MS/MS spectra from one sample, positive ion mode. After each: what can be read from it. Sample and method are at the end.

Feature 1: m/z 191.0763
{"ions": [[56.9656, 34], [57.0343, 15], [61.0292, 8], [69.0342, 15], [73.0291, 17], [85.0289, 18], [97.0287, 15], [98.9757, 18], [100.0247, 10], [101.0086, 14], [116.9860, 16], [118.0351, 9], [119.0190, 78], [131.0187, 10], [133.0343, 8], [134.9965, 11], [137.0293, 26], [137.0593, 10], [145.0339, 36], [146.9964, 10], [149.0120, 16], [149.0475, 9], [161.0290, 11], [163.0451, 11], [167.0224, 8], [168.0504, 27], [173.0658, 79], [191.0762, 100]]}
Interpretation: Mass differences fit H2O to 173.0658, C2H4 to 163.0451, C2H6O to 145.0339. No formula scored well. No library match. Collision energy 27.5.

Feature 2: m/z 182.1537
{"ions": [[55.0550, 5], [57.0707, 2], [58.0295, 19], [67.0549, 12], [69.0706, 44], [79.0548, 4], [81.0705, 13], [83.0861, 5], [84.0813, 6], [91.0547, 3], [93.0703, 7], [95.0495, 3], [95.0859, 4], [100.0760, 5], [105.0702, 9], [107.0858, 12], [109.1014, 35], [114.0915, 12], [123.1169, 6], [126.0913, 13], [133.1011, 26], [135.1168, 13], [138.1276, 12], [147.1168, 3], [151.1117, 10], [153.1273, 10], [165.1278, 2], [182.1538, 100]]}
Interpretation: Likely formula C11H19NO ([M+H]+, ion C11H20NO+). Estimated probability 0.84. Collision energy 27.5.
Peaks: 55.0550 = C4H7+; 57.0707 = C4H9+; 58.0295 = C2H4NO+; 67.0549 = C5H7+; 69.0706 = C5H9+; 79.0548 = C6H7+; 81.0705 = C6H9+; 83.0861 = C6H11+ (loss of C5H9NO); 84.0813 = C5H10N+ (loss of C6H10O); 91.0547 = C7H7+ (loss of C4H13NO); 93.0703 = C7H9+ (loss of C4H11NO); 95.0495 = C6H7O+ (loss of C5H13N); 95.0859 = C7H11+ (loss of C4H9NO); 100.0760 = C5H10NO+ (loss of C6H10); 105.0702 = C8H9+ (loss of C3H11NO); 107.0858 = C8H11+ (loss of C3H9NO); 109.1014 = C8H13+ (loss of C3H7NO); 114.0915 = C6H12NO+ (loss of C5H8); 123.1169 = C9H15+ (loss of C2H5NO); 126.0913 = C7H12NO+ (loss of C4H8); 133.1011 = C10H13+ (loss of CH7NO); 135.1168 = C10H15+ (loss of CH5NO); 138.1276 = C9H16N+ (loss of C2H4O); 147.1168 = C11H15+ (loss of H2O + NH3); 151.1117 = C10H15O+ (loss of CH5N); 153.1273 = C10H17O+ (loss of CH3N); 165.1278 = C11H17O+ (loss of NH3); 182.1538 = C11H20NO+ (precursor)

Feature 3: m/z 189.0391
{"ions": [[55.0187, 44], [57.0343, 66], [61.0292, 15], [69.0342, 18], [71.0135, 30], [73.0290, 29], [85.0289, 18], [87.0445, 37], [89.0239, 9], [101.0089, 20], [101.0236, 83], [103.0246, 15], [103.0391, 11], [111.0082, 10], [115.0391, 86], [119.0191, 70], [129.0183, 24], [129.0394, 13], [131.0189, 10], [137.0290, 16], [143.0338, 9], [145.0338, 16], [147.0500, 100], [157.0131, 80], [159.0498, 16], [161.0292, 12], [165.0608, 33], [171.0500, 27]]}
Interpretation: Ion formula C7H9O6+; adduct and structure open. Estimated probability 1.00. Collision energy 27.5.
Peaks: 55.0187 = C3H3O+; 57.0343 = C3H5O+; 61.0292 = C2H5O2+; 69.0342 = C4H5O+; 71.0135 = C3H3O2+; 73.0290 = C3H5O2+; 85.0289 = C4H5O2+; 87.0445 = C4H7O2+; 89.0239 = C3H5O3+; 101.0236 = C4H5O3+ (loss of C3H4O3); 103.0391 = C4H7O3+ (loss of C3H2O3); 111.0082 = C5H3O3+ (loss of C2H6O3); 115.0391 = C5H7O3+ (loss of C2H2O3); 129.0183 = C5H5O4+ (loss of C2H4O2); 143.0338 = C6H7O4+ (loss of CH2O2); 157.0131 = C6H5O5+ (loss of CH4O)

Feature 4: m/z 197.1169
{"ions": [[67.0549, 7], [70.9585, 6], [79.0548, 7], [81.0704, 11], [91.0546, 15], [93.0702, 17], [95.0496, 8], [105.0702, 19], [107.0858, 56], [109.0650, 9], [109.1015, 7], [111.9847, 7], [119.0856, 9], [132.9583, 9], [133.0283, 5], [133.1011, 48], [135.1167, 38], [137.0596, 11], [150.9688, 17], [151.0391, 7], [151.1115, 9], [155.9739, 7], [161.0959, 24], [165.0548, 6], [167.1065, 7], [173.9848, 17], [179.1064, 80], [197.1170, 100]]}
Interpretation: [M+H]+ of C11H16O3, probably Loliolide, CC1(C)CC(O)CC2(C)OC(=O)C=C12. Class: Benzofurans. Estimated probability 0.82. Collision energy 27.5.
Ranked candidates for C11H16O3 [M+H]+: Loliolide, CC1(C)CC(O)CC2(C)OC(=O)C=C12 0.82; none of these 0.18
Peaks: 67.0549 = C5H7+; 79.0548 = C6H7+; 81.0704 = C6H9+; 91.0546 = C7H7+; 93.0702 = C7H9+; 95.0496 = C6H7O+; 105.0702 = C8H9+ (loss of C3H8O3); 107.0858 = C8H11+ (loss of C3H6O3); 109.0650 = C7H9O+ (loss of C4H8O2); 109.1015 = C8H13+ (loss of C3H4O3); 119.0856 = C9H11+ (loss of C2H6O3); 133.1011 = C10H13+ (loss of CH2O2 + H2O); 135.1167 = C10H15+ (loss of CH2O3); 137.0596 = C8H9O2+ (loss of C3H8O); 151.1115 = C10H15O+ (loss of CH2O2); 161.0959 = C11H13O+ (loss of 2 H2O); 167.1065 = C10H15O2+ (loss of CH2O); 179.1064 = C11H15O2+ (loss of H2O); 197.1170 = C11H17O3+ (precursor)

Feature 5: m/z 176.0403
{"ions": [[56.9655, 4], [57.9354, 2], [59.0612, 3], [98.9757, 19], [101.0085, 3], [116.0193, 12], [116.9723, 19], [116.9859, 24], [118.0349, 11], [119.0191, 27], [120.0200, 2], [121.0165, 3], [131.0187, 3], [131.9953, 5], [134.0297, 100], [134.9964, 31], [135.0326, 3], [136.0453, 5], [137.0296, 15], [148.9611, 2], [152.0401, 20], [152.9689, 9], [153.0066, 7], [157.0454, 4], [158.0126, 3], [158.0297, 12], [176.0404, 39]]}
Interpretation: Mass differences fit H2O to 158.0297, C2H2O to 134.0297, C2H4O2 to 116.0193. No formula scored well. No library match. Collision energy 27.5.

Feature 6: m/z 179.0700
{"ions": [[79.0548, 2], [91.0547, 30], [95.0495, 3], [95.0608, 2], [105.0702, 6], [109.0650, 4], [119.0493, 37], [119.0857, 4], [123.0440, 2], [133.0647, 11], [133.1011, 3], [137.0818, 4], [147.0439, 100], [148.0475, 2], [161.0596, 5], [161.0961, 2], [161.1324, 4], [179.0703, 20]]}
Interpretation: Tentatively Methyl 4-hydroxycinnamate, COC(=O)C=Cc1ccc(O)cc1 (C10H10O3, [M+H]+). Class: Cinnamic acids and derivatives. Estimated probability 0.63. Collision energy 27.5.
Ranked candidates for C10H10O3 [M+H]+: Methyl 4-hydroxycinnamate, COC(=O)C=Cc1ccc(O)cc1 0.63; methyl (2E)-3-(3-hydroxyphenyl)acrylate, COC(=O)C=Cc1cccc(O)c1 0.04; none of these 0.33
Peaks: 91.0547 = C7H7+ (loss of C3H4O3); 105.0702 = C8H9+ (loss of C2H2O3); 119.0493 = C8H7O+ (loss of C2H4O2); 133.0647 = C9H9O+ (loss of CH2O2); 147.0439 = C9H7O2+ (loss of CH4O); 161.0596 = C10H9O2+ (loss of H2O); 179.0703 = C10H11O3+ (precursor)

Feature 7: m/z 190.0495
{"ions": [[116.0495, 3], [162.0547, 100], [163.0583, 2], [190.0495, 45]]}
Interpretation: Tentatively Kynurenic acid, O=C(O)c1cc(=O)c2ccccc2[nH]1 (C10H7NO3, [M+H]+). Estimated probability 0.65. Collision energy 27.5.
Ranked candidates for C10H7NO3 [M+H]+: Kynurenic acid, O=C(O)c1cc(=O)c2ccccc2[nH]1 0.65; 8-hydroxy-2-quinolinecarboxylic acid, O=C(O)c1ccc2cccc(O)c2n1 0.05; none of these 0.30
Peaks: 162.0547 = C9H8NO2+ (loss of CO); 190.0495 = C10H8NO3+ (precursor)

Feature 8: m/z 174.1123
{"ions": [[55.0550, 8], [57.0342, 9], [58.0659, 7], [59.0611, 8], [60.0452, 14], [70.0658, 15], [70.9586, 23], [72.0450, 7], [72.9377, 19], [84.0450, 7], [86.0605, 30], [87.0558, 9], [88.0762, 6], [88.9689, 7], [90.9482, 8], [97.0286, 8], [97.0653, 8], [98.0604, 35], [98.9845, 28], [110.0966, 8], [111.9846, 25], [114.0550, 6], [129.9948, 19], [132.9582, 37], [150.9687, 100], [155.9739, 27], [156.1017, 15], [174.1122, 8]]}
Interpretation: Ion formula C8H16NO3+; adduct and structure open. Some main peaks are unassigned, so the spectrum may be mixed. Collision energy 27.5.

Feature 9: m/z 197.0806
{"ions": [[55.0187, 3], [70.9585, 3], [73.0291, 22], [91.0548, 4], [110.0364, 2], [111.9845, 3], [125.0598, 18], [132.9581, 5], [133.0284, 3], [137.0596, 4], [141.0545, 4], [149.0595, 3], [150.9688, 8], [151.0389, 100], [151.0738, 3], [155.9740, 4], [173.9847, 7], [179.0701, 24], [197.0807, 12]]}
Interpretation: Tentatively beta-Hydroxypropiovanillone, COc1cc(C(=O)CCO)ccc1O (C10H12O4, [M+H]+). Class: Organooxygen compounds. Estimated probability 0.62. Collision energy 27.5.
Ranked candidates for C10H12O4 [M+H]+: beta-Hydroxypropiovanillone, COc1cc(C(=O)CCO)ccc1O 0.62; none of these 0.38
Peaks: 73.0291 = C3H5O2+; 125.0598 = C7H9O2+ (loss of C3H4O2); 151.0389 = C8H7O3+ (loss of C2H6O); 179.0701 = C10H11O3+ (loss of H2O); 197.0807 = C10H13O4+ (precursor)

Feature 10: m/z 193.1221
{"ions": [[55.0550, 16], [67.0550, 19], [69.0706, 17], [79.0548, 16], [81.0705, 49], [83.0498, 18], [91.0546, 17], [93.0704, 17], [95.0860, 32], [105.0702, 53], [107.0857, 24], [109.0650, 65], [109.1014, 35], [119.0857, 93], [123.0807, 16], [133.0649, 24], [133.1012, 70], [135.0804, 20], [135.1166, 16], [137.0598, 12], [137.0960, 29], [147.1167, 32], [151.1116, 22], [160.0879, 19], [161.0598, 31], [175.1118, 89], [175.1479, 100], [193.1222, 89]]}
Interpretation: Ion formula C12H17O2+; adduct and structure open. Estimated probability 1.00. Collision energy 27.5.
Ranked candidates for C12H18O3 [M+H-H2O]+: Jasmonic acid, CCC=CCC1C(=O)CCC1CC(=O)O 0.18; none of these 0.82
Peaks: 55.0550 = C4H7+; 67.0550 = C5H7+; 69.0706 = C5H9+; 79.0548 = C6H7+; 81.0705 = C6H9+; 83.0498 = C5H7O+; 91.0546 = C7H7+; 93.0704 = C7H9+; 95.0860 = C7H11+ (loss of C5H6O2); 105.0702 = C8H9+ (loss of C4H8O2); 107.0857 = C8H11+ (loss of C4H6O2); 109.0650 = C7H9O+ (loss of C5H8O); 109.1014 = C8H13+ (loss of C4H4O2); 119.0857 = C9H11+ (loss of C3H6O2); 123.0807 = C8H11O+ (loss of C4H6O); 133.0649 = C9H9O+ (loss of C3H8O); 133.1012 = C10H13+ (loss of C2H4O2); 135.0804 = C9H11O+ (loss of C3H6O); 135.1166 = C10H15+ (loss of C2H2O2); 137.0598 = C8H9O2+ (loss of C4H8); 137.0960 = C9H13O+ (loss of C3H4O); 147.1167 = C11H15+ (loss of CH2O2); 151.1116 = C10H15O+ (loss of C2H2O); 160.0879 = C11H12O+•; 175.1118 = C12H15O+ (loss of H2O); 193.1222 = C12H17O2+ (precursor)

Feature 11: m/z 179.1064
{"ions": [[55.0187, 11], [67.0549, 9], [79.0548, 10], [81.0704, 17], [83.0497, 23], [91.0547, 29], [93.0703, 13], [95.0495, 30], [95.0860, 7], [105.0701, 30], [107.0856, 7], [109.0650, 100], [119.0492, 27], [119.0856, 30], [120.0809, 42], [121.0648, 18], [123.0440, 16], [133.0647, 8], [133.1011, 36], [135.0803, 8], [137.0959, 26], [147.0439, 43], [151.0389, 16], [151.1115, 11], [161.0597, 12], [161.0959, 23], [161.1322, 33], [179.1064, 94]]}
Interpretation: Mass differences fit H2O to 161.0959, C2H2O to 137.0959, CH2O2 to 133.1011, C2H4O2 to 119.0856. Low-mass fragments fit 151.1115 C10H15O+, 137.0959 C9H13O+, 135.0803 C9H11O+, 133.1011 C10H13+, 123.0440 C7H7O2+, 121.0648 C8H9O+, 120.0809 C8H10N+, 119.0856 C9H11+, 109.0650 C7H9O+, 107.0856 C8H11+, 105.0701 C8H9+, 95.0860 C7H11+, 95.0495 C6H7O+, 93.0703 C7H9+, 91.0547 C7H7+, 83.0497 C5H7O+, 81.0704 C6H9+, 79.0548 C6H7+. Commonly read as 120.0809 (phenylalanine immonium), 91.0547 (benzyl or tropylium), though other structures fit. No formula scored well. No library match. Collision energy 27.5.

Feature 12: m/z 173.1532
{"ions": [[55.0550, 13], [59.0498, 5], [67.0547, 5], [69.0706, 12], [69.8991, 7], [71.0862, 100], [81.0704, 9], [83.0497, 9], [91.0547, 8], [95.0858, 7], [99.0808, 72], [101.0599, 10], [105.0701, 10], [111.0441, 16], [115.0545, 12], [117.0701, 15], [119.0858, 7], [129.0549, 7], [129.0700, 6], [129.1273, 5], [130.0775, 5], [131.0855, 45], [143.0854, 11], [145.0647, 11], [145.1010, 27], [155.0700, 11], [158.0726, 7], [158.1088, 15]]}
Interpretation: Likely formula C10H20O2 ([M+H]+, ion C10H21O2+). Estimated probability 0.86. Collision energy 27.5.
Peaks: 55.0550 = C4H7+; 59.0498 = C3H7O+; 67.0547 = C5H7+; 69.0706 = C5H9+; 71.0862 = C5H11+; 81.0704 = C6H9+ (loss of C4H12O2); 83.0497 = C5H7O+ (loss of C5H14O); 95.0858 = C7H11+ (loss of C3H10O2); 99.0808 = C6H11O+ (loss of C4H10O); 101.0599 = C5H9O2+ (loss of C5H12); 129.1273 = C8H17O+ (loss of C2H4O)

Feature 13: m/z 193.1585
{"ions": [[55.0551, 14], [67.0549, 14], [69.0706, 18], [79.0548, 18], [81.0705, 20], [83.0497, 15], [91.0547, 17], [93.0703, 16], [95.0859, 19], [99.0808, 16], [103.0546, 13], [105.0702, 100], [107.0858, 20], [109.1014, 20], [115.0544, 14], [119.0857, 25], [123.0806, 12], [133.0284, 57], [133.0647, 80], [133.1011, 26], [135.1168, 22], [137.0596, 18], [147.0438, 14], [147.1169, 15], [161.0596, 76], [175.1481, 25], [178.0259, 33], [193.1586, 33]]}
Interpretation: Best ion formula, uncertain: C13H21O+. This spectrum alone may not be enough to confirm it. Estimated probability 0.54. Collision energy 27.5.
Peaks: 55.0551 = C4H7+; 67.0549 = C5H7+; 69.0706 = C5H9+; 79.0548 = C6H7+; 81.0705 = C6H9+; 83.0497 = C5H7O+; 91.0547 = C7H7+; 93.0703 = C7H9+; 95.0859 = C7H11+ (loss of C6H10O); 99.0808 = C6H11O+ (loss of C7H10); 103.0546 = C8H7+ (loss of C5H14O); 105.0702 = C8H9+ (loss of C5H12O); 107.0858 = C8H11+ (loss of C5H10O); 109.1014 = C8H13+ (loss of C5H8O); 119.0857 = C9H11+ (loss of C4H10O); 123.0806 = C8H11O+ (loss of C5H10); 133.1011 = C10H13+ (loss of C3H8O); 135.1168 = C10H15+ (loss of C3H6O); 147.1169 = C11H15+ (loss of C2H6O); 175.1481 = C13H19+ (loss of H2O); 193.1586 = C13H21O+ (precursor)

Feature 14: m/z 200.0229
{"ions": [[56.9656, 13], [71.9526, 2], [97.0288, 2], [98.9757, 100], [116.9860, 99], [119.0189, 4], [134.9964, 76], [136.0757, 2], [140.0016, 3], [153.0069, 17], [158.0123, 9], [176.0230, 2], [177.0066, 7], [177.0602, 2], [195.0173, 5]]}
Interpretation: Likely inorganic or metal-containing ion. Estimated probability 0.80. Collision energy 27.5.

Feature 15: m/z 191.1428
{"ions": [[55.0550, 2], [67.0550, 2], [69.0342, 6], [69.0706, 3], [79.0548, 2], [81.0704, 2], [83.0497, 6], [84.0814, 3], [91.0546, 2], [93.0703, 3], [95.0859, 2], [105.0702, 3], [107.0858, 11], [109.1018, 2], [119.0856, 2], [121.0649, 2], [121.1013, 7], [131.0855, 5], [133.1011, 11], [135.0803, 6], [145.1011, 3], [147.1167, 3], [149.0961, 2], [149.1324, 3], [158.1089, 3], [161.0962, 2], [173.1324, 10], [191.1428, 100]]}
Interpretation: Mass differences fit H2O to 173.1324, C2H2O to 149.1324, C2H6O to 145.1011, C4H8 to 135.0803. Low-mass fragments fit 173.1324 C13H17+, 149.1324 C11H17+, 149.0961 C10H13O+, 147.1167 C11H15+, 145.1011 C11H13+, 135.0803 C9H11O+, 133.1011 C10H13+, 131.0855 C10H11+, 121.1013 C9H13+, 121.0649 C8H9O+, 119.0856 C9H11+, 109.1018 C8H13+, 107.0858 C8H11+, 105.0702 C8H9+, 95.0859 C7H11+, 93.0703 C7H9+, 91.0546 C7H7+, 83.0497 C5H7O+, 81.0704 C6H9+, 79.0548 C6H7+. Commonly read as 91.0546 (benzyl or tropylium), though other structures fit. No formula scored well. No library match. Collision energy 27.5.

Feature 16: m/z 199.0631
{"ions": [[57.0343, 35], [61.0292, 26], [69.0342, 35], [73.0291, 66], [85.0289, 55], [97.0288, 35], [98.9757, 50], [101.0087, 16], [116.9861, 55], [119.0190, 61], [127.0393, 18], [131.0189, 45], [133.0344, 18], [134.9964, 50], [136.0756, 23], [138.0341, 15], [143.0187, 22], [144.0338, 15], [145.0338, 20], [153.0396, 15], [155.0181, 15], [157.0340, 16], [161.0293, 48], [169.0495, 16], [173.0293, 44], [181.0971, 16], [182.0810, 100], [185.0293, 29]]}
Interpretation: Low-mass fragments fit 136.0756 C8H10NO+. Commonly read as 136.0756 (tyrosine immonium), though other structures fit. No formula scored well. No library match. Collision energy 27.5.

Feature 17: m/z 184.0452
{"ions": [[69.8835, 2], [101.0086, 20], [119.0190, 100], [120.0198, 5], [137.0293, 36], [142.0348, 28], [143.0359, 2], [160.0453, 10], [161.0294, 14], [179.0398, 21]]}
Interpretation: Likely magnesium adduct ion: MgC6H10NO4+. Estimated probability 0.63. Collision energy 27.5.

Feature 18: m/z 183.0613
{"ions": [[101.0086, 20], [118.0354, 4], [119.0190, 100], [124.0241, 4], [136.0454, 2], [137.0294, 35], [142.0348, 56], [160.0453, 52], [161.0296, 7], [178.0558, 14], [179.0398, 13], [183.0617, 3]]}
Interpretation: Likely magnesium adduct ion: MgC6H11N2O3+. Estimated probability 0.91. Collision energy 27.5.

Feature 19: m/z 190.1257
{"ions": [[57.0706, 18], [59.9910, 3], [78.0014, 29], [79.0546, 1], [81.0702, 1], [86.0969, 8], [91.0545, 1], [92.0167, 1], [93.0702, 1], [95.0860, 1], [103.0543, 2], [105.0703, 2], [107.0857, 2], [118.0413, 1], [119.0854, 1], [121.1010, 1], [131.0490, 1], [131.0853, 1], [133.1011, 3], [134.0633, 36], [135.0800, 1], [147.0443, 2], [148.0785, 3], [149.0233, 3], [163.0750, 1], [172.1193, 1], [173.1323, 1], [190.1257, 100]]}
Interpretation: Likely formula C9H19NOS ([M+H]+, ion C9H20NOS+). Estimated probability 0.84. Collision energy 27.5.
Peaks: 57.0706 = C4H9+; 59.9910 = CH2NS+; 78.0014 = CH4NOS+; 86.0969 = C5H12N+; 107.0857 = C8H11+ (loss of CH9NOS); 134.0633 = C5H12NOS+ (loss of C4H8); 148.0785 = C6H14NOS+ (loss of C3H6); 190.1257 = C9H20NOS+ (precursor)

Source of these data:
Organism listed for the study: Quercus aliena var. acutiserrata
Instrument: Q Exactive
Dataset: Reference metabolome of Quercus aliena var. acutiserrata, several tissues, redundant spectra removed
